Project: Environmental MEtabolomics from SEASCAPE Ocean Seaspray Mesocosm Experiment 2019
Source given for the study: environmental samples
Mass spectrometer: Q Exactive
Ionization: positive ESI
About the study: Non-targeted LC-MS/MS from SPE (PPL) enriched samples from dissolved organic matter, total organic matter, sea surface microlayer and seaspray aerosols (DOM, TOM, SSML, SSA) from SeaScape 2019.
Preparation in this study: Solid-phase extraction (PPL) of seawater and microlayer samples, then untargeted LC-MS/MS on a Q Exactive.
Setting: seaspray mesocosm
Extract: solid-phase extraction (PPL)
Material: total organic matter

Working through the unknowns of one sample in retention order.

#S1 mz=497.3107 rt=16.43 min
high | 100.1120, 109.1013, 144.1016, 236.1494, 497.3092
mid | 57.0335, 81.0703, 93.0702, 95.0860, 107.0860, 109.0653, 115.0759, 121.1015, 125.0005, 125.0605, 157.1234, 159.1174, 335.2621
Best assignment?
Ion formula C27H45O8+; adduct and structure open. This scan alone may not settle the call.

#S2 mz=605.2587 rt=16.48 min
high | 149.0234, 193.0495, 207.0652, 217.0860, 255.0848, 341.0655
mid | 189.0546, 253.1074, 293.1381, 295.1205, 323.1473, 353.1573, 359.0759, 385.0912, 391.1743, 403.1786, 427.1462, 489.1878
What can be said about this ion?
Likely formula C31H40O12 ([M+H]+, ion C31H41O12+).
Assigned peaks: 391.1743 C21H27O7+ | 385.0912 C20H17O8+ | 359.0759 C18H15O8+ | 341.0655 C18H13O7+ | 293.1381 C16H21O5+ | 253.1074 C13H17O5+ | 217.0860 C13H13O3+ | 207.0652 C11H11O4+ | 193.0495 C10H9O4+ | 189.0546 C11H9O3+ | 149.0234 C8H5O3+

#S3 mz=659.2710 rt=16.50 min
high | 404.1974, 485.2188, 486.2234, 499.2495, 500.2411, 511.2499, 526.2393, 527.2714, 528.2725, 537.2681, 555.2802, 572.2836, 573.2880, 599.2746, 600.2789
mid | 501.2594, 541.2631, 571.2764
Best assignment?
Ion formula probably C35H39N4O9+. This scan alone may not settle the call.

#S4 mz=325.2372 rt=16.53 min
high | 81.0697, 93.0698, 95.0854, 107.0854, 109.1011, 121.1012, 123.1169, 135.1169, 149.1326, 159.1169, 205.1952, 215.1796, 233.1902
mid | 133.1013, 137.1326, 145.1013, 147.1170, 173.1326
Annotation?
Probably MG 16:3, C19H32O4, as [M+H]+.
Assigned peaks: 233.1902 C16H25O+ loss of C3H8O3 | 215.1796 C16H23+ | 205.1952 C15H25+ | 173.1326 C13H17+ | 159.1169 C12H15+ | 149.1326 C11H17+ | 147.1170 C11H15+ | 145.1013 C11H13+ | 137.1326 C10H17+ | 135.1169 C10H15+ | 133.1013 C10H13+ | 123.1169 C9H15+ | 121.1012 C9H13+ | 109.1011 C8H13+ | 107.0854 C8H11+ | 95.0854 C7H11+ | 93.0698 C7H9+ | 81.0697 C6H9+

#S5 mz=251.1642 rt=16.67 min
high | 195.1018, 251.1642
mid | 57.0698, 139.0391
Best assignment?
[M+H]+ of C15H22O3; best candidate, uncertain: 3,5-Di-Tert-Butyl-4-Hydroxybenzoic Acid, CC(C)(C)c1cc(C(=O)O)cc(C(C)(C)C)c1O. Class: Benzene and substituted derivatives.
Ranked candidates for C15H22O3 [M+H]+: 3,5-Di-Tert-Butyl-4-Hydroxybenzoic Acid, CC(C)(C)c1cc(C(=O)O)cc(C(C)(C)C)c1O 0.57 | none of these 0.43
Assigned peaks: 251.1642 C15H23O3+ precursor | 195.1018 C11H15O3+ loss of C4H8 | 139.0391 C7H7O3+ | 57.0698 C4H9+

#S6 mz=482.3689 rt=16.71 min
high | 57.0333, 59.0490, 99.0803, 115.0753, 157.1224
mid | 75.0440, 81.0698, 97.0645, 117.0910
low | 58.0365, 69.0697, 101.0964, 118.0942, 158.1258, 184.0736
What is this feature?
Likely formula C24H48O8 ([M+NH4]+, ion C24H52NO8+). Class: Organooxygen compounds.
Ranked candidates for C24H48O8 [M+NH4]+: C=CCOCC(C)OCC(C)OCC(C)OCC(C)OCC(C)OCC(C)OCC(C)O (in silico) 0.22 | none of these 0.78
Assigned peaks: 157.1224 C9H17O2+ | 117.0910 C6H13O2+ | 115.0753 C6H11O2+ | 101.0964 C6H13O+ | 99.0803 C6H11O+ | 97.0645 C6H9O+ | 81.0698 C6H9+ | 75.0440 C3H7O2+ | 59.0490 C3H7O+ | 57.0333 C3H5O+

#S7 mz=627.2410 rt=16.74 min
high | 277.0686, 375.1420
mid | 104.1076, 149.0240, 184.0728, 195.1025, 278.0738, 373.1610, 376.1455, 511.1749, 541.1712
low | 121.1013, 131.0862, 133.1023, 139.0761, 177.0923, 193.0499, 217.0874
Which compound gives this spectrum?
Likely formula C31H40O12 ([M+Na]+, ion C31H40NaO12+).
Assigned peaks: 375.1420 C18H24NaO7+ | 373.1610 C19H26NaO6+ | 277.0686 C12H14NaO6+ | 193.0499 C10H9O4+ | 149.0240 C8H5O3+

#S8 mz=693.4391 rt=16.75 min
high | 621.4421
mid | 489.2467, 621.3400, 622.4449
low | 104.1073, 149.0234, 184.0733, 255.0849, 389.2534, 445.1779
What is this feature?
Ion formula C33H66NaO13+; adduct and structure open. This ion alone may not settle the call.
